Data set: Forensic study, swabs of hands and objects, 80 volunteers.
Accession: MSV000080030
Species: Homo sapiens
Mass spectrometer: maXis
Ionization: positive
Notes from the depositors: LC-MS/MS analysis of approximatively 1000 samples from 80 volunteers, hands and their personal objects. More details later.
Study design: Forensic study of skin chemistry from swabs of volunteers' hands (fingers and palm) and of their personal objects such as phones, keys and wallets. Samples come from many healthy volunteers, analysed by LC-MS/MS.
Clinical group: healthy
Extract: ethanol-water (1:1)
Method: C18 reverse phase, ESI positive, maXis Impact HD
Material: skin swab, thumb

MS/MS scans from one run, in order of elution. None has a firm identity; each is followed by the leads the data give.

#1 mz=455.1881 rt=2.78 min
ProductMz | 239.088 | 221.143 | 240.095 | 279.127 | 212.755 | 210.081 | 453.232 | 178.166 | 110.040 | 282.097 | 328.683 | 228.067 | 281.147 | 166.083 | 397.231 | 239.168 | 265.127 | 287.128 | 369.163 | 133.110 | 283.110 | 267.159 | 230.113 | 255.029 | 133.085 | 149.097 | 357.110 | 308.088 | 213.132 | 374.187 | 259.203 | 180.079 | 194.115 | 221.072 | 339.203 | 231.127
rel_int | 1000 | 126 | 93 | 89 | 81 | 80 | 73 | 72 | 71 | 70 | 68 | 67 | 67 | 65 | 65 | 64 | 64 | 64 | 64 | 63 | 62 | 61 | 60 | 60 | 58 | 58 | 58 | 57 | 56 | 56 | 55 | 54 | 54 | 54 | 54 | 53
Best ion formula, uncertain: C20H32NaO10+. Another ion of the same compound would help confirm this. Estimated probability 0.67.
Assigned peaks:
  133.085 C6H13O3+
  149.097 C10H13O+
  239.088 C10H16NaO5+
  265.127 C11H21O7+
  267.159 C15H23O4+
  287.128 C17H19O4+

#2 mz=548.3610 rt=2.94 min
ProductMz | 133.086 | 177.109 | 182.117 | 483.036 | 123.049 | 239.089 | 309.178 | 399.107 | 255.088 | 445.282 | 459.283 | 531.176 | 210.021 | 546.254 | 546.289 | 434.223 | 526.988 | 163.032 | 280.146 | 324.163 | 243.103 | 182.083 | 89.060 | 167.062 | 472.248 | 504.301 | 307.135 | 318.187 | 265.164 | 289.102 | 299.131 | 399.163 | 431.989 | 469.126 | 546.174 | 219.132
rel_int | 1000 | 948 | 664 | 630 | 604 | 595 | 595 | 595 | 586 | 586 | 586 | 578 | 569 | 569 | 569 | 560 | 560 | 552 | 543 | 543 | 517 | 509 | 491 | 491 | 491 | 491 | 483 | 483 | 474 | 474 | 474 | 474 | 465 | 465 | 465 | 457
Best ion formula, uncertain: C24H54NO12+. The call may need more than this one scan.

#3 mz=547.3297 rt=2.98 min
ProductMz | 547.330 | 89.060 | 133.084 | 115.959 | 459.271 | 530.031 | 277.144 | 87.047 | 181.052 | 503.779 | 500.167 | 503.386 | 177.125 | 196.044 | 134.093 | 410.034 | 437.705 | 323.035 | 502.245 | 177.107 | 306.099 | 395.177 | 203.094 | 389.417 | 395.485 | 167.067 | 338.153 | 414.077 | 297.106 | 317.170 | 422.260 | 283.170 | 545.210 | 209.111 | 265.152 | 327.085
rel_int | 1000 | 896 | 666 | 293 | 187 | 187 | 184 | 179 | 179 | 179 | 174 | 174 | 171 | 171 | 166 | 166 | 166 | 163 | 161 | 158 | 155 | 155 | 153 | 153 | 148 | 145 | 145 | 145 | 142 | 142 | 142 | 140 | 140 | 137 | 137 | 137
[M+H]+ of C24H50O13, probably dodecaethylene glycol, OCCOCCOCCOCCOCCOCCOCCOCCOCCOCCOCCOCCO. Some main peaks are unassigned, so the spectrum may be mixed.

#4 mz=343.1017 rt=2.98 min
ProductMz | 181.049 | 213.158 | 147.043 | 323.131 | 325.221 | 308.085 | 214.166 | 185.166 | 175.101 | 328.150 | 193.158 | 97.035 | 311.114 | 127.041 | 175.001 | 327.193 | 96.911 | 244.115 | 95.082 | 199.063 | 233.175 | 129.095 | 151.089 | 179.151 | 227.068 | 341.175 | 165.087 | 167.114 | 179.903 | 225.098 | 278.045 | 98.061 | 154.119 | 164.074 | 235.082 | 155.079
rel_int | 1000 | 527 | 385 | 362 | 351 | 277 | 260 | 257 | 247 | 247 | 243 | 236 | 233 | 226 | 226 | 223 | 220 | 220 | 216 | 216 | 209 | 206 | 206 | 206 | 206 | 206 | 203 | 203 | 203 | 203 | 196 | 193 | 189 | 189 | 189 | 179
Best ion formula, uncertain: C15H19O9+. Some main peaks are unassigned, so the spectrum may be mixed.

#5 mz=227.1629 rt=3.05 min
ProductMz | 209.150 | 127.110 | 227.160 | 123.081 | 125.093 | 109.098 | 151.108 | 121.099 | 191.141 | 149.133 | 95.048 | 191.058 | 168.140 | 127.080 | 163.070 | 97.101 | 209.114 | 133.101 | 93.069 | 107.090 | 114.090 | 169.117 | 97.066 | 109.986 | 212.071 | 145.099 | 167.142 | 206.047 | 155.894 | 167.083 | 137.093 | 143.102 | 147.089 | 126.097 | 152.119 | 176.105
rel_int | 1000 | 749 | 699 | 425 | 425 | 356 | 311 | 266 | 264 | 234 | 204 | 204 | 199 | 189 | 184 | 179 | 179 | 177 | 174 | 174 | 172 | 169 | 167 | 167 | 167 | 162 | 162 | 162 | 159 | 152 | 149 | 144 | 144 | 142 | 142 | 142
Neutral losses: 2 H2O to 191.141, C2H4O2 to 167.142. Low-mass fragments fit 149.133 C11H17+, 97.101 C7H13+. Formula: undetermined. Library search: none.

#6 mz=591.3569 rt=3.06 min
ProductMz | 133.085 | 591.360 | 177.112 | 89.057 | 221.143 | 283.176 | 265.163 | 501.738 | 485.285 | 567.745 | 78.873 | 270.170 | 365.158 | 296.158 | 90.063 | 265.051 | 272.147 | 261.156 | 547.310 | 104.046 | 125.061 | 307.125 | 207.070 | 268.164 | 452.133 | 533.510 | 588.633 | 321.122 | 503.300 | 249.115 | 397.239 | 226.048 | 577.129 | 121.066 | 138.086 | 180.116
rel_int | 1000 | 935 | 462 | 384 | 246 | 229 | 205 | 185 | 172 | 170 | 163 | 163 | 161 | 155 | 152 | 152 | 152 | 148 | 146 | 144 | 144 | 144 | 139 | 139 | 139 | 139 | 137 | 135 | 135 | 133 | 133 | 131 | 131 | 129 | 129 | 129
Best ion formula, uncertain: C26H55O14+. A better scan would help confirm this. Some main peaks are unassigned, so the spectrum may be mixed.

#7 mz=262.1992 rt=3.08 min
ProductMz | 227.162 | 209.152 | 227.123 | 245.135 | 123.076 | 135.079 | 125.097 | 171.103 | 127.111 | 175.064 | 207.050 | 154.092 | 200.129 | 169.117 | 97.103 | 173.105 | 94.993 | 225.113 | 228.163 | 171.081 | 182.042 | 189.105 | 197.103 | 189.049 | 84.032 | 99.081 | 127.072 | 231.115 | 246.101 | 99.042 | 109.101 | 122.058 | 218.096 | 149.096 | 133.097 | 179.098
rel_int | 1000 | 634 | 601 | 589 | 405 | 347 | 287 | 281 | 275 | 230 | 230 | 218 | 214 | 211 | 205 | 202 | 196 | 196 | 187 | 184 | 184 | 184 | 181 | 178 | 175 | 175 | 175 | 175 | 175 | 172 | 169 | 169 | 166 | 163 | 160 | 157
Best ion formula, uncertain: C13H28NO4+. A better scan would help confirm this. Some main peaks are unassigned, so the spectrum may be mixed.

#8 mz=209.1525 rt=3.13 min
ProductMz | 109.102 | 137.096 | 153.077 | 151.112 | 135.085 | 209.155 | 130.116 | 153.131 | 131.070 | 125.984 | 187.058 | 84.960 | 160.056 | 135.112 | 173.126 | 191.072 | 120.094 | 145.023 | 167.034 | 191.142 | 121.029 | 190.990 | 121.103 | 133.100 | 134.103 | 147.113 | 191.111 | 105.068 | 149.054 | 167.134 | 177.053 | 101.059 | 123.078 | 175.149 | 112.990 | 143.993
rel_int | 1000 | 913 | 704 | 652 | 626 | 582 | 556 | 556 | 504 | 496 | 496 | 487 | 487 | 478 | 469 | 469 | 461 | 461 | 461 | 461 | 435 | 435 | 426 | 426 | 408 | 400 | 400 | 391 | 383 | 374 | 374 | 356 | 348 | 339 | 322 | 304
Composition C13H21O2+; not identified further. Some main peaks are unassigned, so the spectrum may be mixed.

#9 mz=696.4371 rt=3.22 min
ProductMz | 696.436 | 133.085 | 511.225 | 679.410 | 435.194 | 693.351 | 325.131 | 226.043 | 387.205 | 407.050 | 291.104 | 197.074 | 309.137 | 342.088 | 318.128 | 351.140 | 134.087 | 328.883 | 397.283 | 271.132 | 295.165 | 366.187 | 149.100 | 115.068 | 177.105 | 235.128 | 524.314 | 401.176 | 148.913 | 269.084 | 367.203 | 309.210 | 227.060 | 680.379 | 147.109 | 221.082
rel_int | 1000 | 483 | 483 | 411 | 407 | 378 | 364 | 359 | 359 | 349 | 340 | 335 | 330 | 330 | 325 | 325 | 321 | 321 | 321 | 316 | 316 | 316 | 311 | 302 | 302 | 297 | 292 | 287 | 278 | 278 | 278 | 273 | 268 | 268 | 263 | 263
Best ion formula, uncertain: C30H66NO16+. A better scan would help confirm this.

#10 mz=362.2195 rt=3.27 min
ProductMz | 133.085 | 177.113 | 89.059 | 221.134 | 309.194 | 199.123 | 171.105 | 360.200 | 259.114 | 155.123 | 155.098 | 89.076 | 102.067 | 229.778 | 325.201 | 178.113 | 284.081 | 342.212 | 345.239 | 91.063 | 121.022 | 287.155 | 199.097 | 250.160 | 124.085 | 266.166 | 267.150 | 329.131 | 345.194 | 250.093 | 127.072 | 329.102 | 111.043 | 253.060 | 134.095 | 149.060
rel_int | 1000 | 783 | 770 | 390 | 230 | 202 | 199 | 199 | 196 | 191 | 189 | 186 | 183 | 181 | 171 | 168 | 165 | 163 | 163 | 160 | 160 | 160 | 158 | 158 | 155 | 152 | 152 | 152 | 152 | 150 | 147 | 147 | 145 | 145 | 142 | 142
Neutral losses: NH3 to 345.194, HF to 342.212. Low-mass fragments fit 134.095 C9H12N+, 89.059 C4H9O2+. Often a marker: 89.059 (polyethylene glycol unit); isomers are possible. Tentative formulas, best first: C16H33N3O4P+, score 0.08. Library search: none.

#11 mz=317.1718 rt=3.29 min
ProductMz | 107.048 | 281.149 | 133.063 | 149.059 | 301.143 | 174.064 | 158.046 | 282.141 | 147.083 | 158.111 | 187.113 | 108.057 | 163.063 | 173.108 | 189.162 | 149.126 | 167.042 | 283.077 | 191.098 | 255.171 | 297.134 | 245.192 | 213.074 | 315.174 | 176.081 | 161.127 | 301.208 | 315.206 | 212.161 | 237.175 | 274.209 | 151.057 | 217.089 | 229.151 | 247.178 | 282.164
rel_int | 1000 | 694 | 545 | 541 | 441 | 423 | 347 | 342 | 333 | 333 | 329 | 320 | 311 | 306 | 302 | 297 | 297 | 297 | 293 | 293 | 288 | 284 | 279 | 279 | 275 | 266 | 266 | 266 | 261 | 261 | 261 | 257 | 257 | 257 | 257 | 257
Best ion formula, uncertain: C19H25O4+. A better scan would help confirm this. Some main peaks are unassigned, so the spectrum may be mixed.

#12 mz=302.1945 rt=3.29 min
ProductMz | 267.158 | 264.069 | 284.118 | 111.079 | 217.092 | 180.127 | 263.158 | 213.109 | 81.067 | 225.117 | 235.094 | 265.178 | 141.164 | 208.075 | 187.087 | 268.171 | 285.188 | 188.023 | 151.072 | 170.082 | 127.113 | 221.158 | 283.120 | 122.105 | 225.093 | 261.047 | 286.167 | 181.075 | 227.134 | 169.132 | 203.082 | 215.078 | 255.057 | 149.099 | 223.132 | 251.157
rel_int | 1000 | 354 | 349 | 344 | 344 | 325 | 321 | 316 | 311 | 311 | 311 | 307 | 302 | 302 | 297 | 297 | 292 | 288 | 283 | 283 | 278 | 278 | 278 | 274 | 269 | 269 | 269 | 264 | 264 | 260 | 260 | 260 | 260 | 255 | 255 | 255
Composition C15H28NO5+; not identified further. A better scan would help confirm this. Some main peaks are unassigned, so the spectrum may be mixed.

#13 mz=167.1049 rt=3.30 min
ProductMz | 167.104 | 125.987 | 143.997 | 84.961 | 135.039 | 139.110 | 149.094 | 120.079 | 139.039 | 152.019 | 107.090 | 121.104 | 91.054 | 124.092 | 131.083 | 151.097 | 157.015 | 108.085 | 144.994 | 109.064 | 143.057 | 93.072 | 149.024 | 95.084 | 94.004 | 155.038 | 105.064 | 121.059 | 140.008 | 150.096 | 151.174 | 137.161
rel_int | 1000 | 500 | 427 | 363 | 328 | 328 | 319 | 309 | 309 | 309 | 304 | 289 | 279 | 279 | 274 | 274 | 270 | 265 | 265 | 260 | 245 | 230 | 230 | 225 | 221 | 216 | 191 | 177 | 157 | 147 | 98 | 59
Neutral losses: H2O to 149.094, CO to 139.110, 2 H2O to 131.083. Low-mass fragments fit 91.054 C7H7+. Often a marker: 91.054 (benzyl or tropylium); isomers are possible. Formula: undetermined. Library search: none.

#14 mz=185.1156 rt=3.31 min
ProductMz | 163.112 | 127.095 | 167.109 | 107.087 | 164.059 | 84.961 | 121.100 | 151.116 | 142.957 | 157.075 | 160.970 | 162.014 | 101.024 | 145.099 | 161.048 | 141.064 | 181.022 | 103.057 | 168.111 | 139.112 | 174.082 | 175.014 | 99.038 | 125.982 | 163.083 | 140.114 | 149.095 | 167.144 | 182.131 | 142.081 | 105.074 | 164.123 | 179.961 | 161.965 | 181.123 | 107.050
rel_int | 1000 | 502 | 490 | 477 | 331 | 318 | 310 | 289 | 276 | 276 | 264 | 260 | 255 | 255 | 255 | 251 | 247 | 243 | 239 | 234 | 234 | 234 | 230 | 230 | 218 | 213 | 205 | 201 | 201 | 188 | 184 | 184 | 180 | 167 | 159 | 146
Composition C10H17O3+; not identified further. A better scan would help confirm this. Some main peaks are unassigned, so the spectrum may be mixed.

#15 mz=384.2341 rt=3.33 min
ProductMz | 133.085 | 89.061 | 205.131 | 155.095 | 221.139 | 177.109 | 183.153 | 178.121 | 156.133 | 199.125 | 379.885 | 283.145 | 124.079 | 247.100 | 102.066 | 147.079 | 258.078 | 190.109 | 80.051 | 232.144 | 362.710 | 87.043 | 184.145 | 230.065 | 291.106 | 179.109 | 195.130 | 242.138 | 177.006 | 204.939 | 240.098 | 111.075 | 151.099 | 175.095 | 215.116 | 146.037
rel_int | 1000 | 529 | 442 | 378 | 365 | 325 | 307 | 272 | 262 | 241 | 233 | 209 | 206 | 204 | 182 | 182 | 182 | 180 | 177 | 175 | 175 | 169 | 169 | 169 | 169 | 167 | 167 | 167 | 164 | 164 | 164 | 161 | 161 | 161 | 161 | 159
Best ion formula, uncertain: C18H35NNaO6+. Another ion of the same compound would help confirm this.

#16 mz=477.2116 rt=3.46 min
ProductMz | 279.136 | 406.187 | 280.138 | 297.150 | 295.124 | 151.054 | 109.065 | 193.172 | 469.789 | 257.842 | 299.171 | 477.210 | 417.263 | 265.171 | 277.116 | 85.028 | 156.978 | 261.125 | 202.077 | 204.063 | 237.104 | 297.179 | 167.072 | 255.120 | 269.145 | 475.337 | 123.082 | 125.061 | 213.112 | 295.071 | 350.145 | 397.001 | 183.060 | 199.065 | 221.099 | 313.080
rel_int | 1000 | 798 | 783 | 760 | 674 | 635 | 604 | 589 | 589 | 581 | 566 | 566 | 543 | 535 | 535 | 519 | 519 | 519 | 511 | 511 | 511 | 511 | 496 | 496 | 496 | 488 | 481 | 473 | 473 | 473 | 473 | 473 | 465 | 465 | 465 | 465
Best ion formula, uncertain: C25H33O9+. A better scan would help confirm this. Some main peaks are unassigned, so the spectrum may be mixed.
